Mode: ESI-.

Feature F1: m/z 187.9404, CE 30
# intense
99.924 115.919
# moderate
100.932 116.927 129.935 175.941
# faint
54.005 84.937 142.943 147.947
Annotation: Likely inorganic or metal-containing ion. Confidence 0.80. Retention time: 9.1 min.

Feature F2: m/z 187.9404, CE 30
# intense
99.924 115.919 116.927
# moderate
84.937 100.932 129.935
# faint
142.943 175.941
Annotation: Likely inorganic or metal-containing ion. Confidence 0.80. Retention time: 9.2 min.

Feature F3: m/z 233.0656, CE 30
# intense
93.033 [C6H5O- (loss of C3H8O6)] 145.060 173.044 [C7H9O5- (loss of C2H4O2)] 233.069
# moderate
59.012 [C2H3O2- (loss of C7H10O5)] 73.039 88.039 115.002 [C4H3O4- (loss of C5H10O3)] 117.065 118.049 176.941
# faint
71.012 [C3H3O2- (loss of C6H10O5)] 71.024 87.007 99.072 100.925 111.044 [C6H7O2- (loss of C3H6O5)] 116.919 117.927 155.033 [C7H7O4- (loss of C2H6O3)] 175.938 187.934 188.941 201.980
Annotation: Tentative composition C9H13O7-. Confidence 0.75. The spectrum may be mixed. Retention time: 9.2 min.

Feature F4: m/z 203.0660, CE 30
# intense
74.023 [C2H4NO2- (loss of C5H7NO3)] 128.034 [C5H6NO3- (loss of C2H5NO2)] 159.076 [C6H11N2O3- (loss of CO2)] 185.055 [C7H9N2O4- (loss of H2O)] 203.066 [C7H11N2O5- (precursor)]
# moderate
73.039 [C2H5N2O- (loss of C5H6O4)] 102.054 [C4H8NO2- (loss of C3H3NO3)] 115.086 [C5H11N2O- (loss of C2O4)] 141.065 [C6H9N2O2- (loss of CH2O3)]
# faint
75.027 82.028 87.055 [C3H7N2O- (loss of C4H4O4)] 88.039 [C3H6NO2- (loss of C4H5NO3)] 90.919 100.983 141.084 146.044 160.183 162.004 200.982
Annotation: Likely glycyl-glutamate, NCC(=O)NC(CCC(=O)O)C(=O)O or a close isomer (C7H12N2O5, [M-H]-). Confidence 0.77. Retention time: 9.2 min.
Candidates for C7H12N2O5 [M-H]-, with the chance of each: glycyl-glutamate, NCC(=O)NC(CCC(=O)O)C(=O)O (77%); something else (23%)

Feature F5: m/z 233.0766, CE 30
# intense
88.039 [C3H6NO2- (loss of C5H7NO4)] 118.049 [C4H8NO3- (loss of C4H5NO3)] 145.060 [C5H9N2O3- (loss of C3H4O3)] 173.044 [C7H9O5- (loss of CH4N2O)] 233.075 [C8H13N2O6- (precursor)]
# moderate
59.012 71.012 [C3H3O2- (loss of C5H10N2O4)] 73.039 [C2H5N2O- (loss of C6H8O5)] 93.033 [C6H5O- (loss of C2H8N2O5)] 115.002 [C4H3O4- (loss of C4H10N2O2)] 117.066 [C4H9N2O2- (loss of C4H4O4)]
# faint
100.925 111.044 [C6H7O2- (loss of C2H6N2O4)] 117.927 155.034 [C7H7O4- (loss of CH6N2O2)] 171.041 176.941 187.934 188.941 189.052 189.087 [C7H13N2O4- (loss of CO2)]
Annotation: [M-H]- of C8H14N2O6; a weak lead is Thr-Asp, CC(O)C(N)C(=O)NC(CC(=O)O)C(=O)O or something close to it. Confidence 0.54. The spectrum may be mixed. Retention time: 9.2 min.
Candidates for C8H14N2O6 [M-H]-, with the chance of each: Thr-Asp, CC(O)C(N)C(=O)NC(CC(=O)O)C(=O)O (54%); something else (46%)

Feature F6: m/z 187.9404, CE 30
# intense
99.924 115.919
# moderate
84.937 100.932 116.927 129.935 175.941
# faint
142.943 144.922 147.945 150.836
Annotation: Likely inorganic or metal-containing ion. Confidence 0.80. Retention time: 9.3 min.

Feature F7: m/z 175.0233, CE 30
# intense
57.033 85.028 [C4H5O2- (loss of C2H2O4)] 113.023 [C5H5O3- (loss of CH2O3)] 146.960
# moderate
72.991 [C2HO3- (loss of C4H6O3)] 87.044 [C4H7O2- (loss of C2O4)] 101.023 [C4H5O3- (loss of C2H2O3)] 131.034 [C5H7O4- (loss of CO2)] 131.044
# faint
73.028 [C3H5O2- (loss of C3H2O4)] 74.023 118.965 157.013 [C6H5O5- (loss of H2O)] 175.024 [C6H7O6- (precursor)]
Annotation: Ion formula C6H7O6-; adduct and structure open. Confidence 0.92. Retention time: 9.3 min.

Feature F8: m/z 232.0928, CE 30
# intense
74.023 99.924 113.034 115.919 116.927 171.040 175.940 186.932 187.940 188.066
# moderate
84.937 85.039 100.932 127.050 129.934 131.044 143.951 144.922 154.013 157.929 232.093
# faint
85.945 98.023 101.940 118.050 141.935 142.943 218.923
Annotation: [M-H]- of C8H15N3O5; a weak lead is Asn-Thr, CC(O)C(NC(=O)C(N)CC(N)=O)C(=O)O or something close to it. Much of the strong signal is not assigned to this ion. The spectrum may be mixed. Retention time: 9.3 min.

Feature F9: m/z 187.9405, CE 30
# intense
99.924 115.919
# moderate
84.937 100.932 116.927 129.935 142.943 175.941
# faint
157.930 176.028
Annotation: Likely inorganic or metal-containing ion. Confidence 0.80. Retention time: 9.3 min.

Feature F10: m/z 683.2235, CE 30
# intense
179.055 [C6H11O6-]
# moderate
161.044 [C6H9O5-]
# faint
59.012 85.028 131.033
Annotation: Tentative composition C24H43O22-. Confidence 0.76. Retention time: 9.3 min.

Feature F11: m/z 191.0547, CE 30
# intense
191.055 [C7H11O6- (precursor)]
# moderate
85.028 [C4H5O2- (loss of C3H6O4)] 111.007 [C5H3O3- (loss of C2H8O3)]
# faint
59.012 [C2H3O2- (loss of C5H8O4)] 75.007 87.007 [C3H3O3- (loss of C4H8O3)] 93.033 [C6H5O- (loss of CH6O5)] 102.947 109.027 111.043 [C6H7O2- (loss of CH4O4)] 127.039 [C6H7O3- (loss of CH2O2 + H2O)] 129.018 [C5H5O4- (loss of C2H6O2)] 173.045
Annotation: Ion formula C7H11O6-; adduct and structure open. A better scan would help confirm this. Confidence 0.95. Retention time: 9.3 min.

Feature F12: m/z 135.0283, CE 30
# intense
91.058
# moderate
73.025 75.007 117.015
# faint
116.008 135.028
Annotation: Low-mass fragments fit 75.007 C2H3O3-. No formula scored well. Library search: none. The spectrum may be mixed. Retention time: 9.3 min.

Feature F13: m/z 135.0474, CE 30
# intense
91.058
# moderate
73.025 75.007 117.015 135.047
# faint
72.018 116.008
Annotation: Losses from the precursor: CO2 to 91.058. Tentative formulas, best first: C5H11O2S-, score 0.10. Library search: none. Retention time: 9.4 min.

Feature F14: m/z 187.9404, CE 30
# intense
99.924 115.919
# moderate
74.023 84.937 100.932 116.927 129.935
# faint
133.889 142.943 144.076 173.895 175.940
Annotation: Likely inorganic or metal-containing ion. Confidence 0.80. Retention time: 9.4 min.

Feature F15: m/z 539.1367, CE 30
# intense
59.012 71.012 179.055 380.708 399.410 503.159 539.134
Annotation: [M+Cl]- of C18H32O16; a weak lead is Melezitose, OCC1OC(OC2C(O)C(CO)OC2(CO)OC2OC(CO)C(O)C(O)C2O)C(O)C(O)C1O or something close to it. Retention time: 9.4 min.

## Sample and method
Source: Homo sapiens
Instrument: Thermo Q Exactive Plus Orbitrap
Material: jejunum lumen supernatant
Time: time point 10
Method: HILIC, negative mode
Run details: factor: Time point 10
Dataset: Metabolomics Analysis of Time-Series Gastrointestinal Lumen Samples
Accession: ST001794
